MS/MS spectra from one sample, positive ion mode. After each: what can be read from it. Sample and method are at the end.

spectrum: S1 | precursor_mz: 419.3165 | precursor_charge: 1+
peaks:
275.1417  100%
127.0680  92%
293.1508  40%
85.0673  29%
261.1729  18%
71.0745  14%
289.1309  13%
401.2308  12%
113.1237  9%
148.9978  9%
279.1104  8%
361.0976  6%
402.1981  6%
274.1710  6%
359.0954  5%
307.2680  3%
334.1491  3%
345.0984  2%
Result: The ion is C26H43O4+. This scan alone may not settle the call. Some main peaks are unassigned, so the spectrum may be mixed. RT = 13.0 min

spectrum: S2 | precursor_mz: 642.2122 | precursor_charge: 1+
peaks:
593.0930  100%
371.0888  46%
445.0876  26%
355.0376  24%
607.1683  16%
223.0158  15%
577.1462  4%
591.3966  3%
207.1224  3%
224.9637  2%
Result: Reads as siloxane background ion. This scan alone may not settle the call. Confidence 0.93. RT = 13.0 min

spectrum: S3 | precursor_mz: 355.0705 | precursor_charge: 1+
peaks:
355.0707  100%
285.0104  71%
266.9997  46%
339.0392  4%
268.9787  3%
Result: Reads as siloxane background ion. Confidence 0.95. RT = 13.0 min

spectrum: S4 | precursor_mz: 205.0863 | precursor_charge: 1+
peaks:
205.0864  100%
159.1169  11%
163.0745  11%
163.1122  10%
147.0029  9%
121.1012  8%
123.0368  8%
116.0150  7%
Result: Tentative composition C12H13O3+. This scan alone may not settle the call. RT = 13.1 min

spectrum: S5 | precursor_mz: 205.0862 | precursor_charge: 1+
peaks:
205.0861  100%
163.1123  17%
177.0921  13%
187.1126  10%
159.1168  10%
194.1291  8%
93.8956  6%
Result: Tentative composition C12H13O3+. This scan alone may not settle the call. RT = 13.2 min

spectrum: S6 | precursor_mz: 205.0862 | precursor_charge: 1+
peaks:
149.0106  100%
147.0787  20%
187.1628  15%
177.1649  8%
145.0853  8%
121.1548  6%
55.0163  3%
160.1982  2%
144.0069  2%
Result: Tentative composition C12H13O3+. This scan alone may not settle the call. Some main peaks are unassigned, so the spectrum may be mixed. RT = 13.2 min

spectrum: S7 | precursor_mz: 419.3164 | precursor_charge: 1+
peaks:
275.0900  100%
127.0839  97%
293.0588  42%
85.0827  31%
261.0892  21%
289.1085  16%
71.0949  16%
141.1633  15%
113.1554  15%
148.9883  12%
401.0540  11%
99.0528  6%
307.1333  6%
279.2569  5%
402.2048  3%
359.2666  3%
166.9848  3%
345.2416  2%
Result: Tentative composition C26H43O4+. This scan alone may not settle the call. Some main peaks are unassigned, so the spectrum may be mixed. RT = 13.2 min

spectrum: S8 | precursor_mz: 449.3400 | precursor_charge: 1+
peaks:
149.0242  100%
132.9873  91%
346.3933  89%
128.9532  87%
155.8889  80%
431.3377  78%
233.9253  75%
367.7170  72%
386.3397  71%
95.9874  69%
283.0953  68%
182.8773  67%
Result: Tentative composition C26H45N2O4+. This scan alone may not settle the call. RT = 13.3 min

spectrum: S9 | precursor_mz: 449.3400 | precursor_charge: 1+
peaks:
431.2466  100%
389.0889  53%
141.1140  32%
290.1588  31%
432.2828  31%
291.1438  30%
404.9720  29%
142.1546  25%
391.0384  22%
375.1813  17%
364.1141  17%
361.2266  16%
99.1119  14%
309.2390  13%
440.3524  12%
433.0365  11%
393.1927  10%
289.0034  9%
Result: Tentative composition C26H45N2O4+. This scan alone may not settle the call. Some main peaks are unassigned, so the spectrum may be mixed. RT = 13.3 min

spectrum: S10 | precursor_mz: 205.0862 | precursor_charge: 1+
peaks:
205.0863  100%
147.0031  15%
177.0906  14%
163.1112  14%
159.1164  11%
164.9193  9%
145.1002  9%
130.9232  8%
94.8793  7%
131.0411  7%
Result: Tentative composition C12H13O3+. This scan alone may not settle the call. RT = 13.4 min

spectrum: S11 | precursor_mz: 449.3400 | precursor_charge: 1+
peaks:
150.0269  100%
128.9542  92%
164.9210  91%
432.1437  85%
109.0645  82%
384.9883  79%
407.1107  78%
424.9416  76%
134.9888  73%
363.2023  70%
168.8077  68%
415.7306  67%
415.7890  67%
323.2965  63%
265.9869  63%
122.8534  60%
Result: Tentative composition C26H45N2O4+. This scan alone may not settle the call. RT = 13.5 min

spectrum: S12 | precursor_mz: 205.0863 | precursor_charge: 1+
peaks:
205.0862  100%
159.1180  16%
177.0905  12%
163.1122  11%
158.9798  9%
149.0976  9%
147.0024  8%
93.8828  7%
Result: Tentative composition C12H13O3+. This scan alone may not settle the call. RT = 13.6 min

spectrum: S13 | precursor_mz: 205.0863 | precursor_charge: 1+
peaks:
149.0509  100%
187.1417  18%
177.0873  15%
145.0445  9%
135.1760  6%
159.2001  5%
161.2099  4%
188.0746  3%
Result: Reads as siloxane background ion. Confidence 0.95. RT = 13.6 min

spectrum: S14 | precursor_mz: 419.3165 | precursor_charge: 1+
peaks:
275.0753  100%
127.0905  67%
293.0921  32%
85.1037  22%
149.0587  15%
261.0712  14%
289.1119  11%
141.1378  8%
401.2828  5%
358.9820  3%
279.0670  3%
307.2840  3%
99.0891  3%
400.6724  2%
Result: Tentative composition C26H43O4+. This scan alone may not settle the call. Some main peaks are unassigned, so the spectrum may be mixed. RT = 13.6 min

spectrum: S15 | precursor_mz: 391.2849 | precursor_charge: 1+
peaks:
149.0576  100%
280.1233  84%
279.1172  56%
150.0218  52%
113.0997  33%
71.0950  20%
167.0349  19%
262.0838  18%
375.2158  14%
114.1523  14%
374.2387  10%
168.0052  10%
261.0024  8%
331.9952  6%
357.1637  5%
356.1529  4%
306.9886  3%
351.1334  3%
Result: Tentative composition C24H39O4+. This scan alone may not settle the call. Some main peaks are unassigned, so the spectrum may be mixed. RT = 13.6 min

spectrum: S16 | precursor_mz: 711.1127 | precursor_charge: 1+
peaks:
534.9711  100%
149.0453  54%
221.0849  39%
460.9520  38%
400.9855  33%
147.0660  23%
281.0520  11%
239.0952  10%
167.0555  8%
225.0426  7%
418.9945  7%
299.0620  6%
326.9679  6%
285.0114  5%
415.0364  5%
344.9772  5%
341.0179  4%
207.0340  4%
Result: Reads as siloxane background ion. Confidence 0.95. RT = 13.7 min

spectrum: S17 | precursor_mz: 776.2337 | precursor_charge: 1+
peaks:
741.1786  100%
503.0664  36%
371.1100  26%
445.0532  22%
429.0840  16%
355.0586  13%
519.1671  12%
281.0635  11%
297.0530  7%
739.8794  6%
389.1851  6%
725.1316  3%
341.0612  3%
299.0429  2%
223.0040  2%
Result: Reads as siloxane background ion. This scan alone may not settle the call. Confidence 0.93. RT = 13.7 min

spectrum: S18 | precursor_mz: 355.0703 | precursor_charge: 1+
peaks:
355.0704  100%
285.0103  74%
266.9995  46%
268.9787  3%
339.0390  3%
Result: Reads as siloxane background ion. Confidence 0.95. RT = 13.8 min

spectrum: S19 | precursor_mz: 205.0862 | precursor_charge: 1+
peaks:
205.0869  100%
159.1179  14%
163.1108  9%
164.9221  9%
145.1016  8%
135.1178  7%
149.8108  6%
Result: The ion is C12H13O3+. This scan alone may not settle the call. RT = 14.0 min

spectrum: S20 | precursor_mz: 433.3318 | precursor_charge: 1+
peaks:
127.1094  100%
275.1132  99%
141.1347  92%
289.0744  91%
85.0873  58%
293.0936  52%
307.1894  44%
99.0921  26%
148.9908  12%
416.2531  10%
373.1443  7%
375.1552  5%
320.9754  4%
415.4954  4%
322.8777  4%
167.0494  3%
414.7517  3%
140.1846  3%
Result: Tentative composition C27H45O4+. This scan alone may not settle the call. Some main peaks are unassigned, so the spectrum may be mixed. RT = 14.0 min

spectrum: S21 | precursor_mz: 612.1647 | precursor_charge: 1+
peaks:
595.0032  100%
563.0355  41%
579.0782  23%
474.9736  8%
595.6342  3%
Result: Reads as siloxane background ion. This scan alone may not settle the call. Confidence 0.93. RT = 14.0 min

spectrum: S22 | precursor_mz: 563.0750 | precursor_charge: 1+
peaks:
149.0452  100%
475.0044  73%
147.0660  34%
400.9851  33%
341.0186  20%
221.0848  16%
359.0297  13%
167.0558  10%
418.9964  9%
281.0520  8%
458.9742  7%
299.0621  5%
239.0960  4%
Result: Reads as siloxane background ion. Confidence 0.95. RT = 14.0 min

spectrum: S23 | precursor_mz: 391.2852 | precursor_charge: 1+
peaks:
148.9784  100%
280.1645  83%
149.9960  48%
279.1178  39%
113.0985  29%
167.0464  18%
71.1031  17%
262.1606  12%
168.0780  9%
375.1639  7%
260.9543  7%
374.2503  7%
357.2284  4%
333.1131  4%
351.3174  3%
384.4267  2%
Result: Tentative composition C24H39O4+. Some main peaks are unassigned, so the spectrum may be mixed. RT = 14.1 min

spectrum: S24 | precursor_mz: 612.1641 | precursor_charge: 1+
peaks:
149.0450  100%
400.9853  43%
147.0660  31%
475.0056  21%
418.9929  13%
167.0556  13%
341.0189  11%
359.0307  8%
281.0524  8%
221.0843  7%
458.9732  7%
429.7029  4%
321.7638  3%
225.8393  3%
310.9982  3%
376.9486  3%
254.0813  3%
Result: Reads as siloxane background ion. Confidence 0.95. RT = 14.1 min

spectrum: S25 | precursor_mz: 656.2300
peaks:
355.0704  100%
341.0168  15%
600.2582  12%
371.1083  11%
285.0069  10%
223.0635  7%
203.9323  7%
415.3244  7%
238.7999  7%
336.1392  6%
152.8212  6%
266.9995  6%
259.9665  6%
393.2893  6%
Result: Reads as siloxane background ion. Confidence 0.95. RT = 14.2 min

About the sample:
MS platform: LTQ Velos ETD
Sample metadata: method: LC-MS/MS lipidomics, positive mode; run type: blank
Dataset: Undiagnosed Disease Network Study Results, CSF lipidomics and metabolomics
